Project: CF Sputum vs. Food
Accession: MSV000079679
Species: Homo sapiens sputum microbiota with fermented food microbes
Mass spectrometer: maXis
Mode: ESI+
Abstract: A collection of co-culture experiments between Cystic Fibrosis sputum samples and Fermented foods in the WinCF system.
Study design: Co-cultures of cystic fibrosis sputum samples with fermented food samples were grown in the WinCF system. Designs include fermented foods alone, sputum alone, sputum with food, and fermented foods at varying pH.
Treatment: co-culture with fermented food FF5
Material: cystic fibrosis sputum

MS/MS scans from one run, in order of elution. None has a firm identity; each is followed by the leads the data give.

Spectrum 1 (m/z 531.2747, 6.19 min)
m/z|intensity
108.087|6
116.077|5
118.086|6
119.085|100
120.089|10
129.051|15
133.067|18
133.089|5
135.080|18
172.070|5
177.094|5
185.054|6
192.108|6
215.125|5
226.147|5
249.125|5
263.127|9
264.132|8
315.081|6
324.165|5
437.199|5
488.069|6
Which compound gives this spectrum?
Low-mass fragments fit 119.085 C9H11+, 118.086 C5H12NO2+.

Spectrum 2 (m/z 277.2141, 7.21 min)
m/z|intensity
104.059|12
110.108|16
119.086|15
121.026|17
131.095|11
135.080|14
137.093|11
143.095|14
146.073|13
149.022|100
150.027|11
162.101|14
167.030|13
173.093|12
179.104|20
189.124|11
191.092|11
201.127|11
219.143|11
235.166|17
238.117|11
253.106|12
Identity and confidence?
Losses from the precursor: C3H6 to 235.166.

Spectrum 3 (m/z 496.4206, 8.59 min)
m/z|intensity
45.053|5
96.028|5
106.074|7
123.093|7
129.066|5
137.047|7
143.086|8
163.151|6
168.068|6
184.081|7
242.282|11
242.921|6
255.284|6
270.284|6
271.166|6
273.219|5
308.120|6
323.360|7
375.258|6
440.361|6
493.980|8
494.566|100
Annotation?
Low-mass fragments fit 143.086 C11H11+, 129.066 C5H9N2O2+.

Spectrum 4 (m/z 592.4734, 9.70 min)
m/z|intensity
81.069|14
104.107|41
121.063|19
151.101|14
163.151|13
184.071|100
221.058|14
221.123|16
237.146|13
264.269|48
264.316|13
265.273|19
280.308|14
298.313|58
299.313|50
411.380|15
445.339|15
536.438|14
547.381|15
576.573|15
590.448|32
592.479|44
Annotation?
Low-mass fragments fit 104.107 C5H14NO+, 81.069 C6H9+. Often a marker: 104.107 (choline); isomers are possible.

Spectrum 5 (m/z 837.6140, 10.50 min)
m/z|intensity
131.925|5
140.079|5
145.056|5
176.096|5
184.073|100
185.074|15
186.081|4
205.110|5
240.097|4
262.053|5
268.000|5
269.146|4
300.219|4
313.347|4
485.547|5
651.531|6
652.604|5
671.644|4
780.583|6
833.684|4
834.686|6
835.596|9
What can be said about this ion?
Ion C47H86N2O8P+, likely [M+NH4]+ of C47H82NO8P; structure open.
Annotated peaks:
- 300.219: C16H30NO4+
- 313.347: C21H45O+
- 652.604: C44H78NO2+
- 671.644: C44H83N2O2+

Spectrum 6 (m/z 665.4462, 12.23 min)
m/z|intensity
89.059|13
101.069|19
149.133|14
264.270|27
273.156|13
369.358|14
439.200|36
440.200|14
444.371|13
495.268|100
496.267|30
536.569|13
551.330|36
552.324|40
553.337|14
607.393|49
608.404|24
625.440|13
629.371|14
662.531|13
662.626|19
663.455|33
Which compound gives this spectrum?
Low-mass fragments fit 149.133 C11H17+.

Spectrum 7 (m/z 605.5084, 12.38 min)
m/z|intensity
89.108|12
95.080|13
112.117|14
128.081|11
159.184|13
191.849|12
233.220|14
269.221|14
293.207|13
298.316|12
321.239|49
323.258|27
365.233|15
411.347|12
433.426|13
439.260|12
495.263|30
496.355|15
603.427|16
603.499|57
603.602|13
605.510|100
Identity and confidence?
Low-mass fragments fit 89.108 C4H13N2+.

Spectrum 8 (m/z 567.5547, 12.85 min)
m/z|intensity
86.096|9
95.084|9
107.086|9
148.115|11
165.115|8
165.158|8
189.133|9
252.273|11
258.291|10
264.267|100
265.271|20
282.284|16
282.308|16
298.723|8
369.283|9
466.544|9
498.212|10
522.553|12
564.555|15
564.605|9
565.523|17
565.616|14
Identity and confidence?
Low-mass fragments fit 107.086 C8H11+.
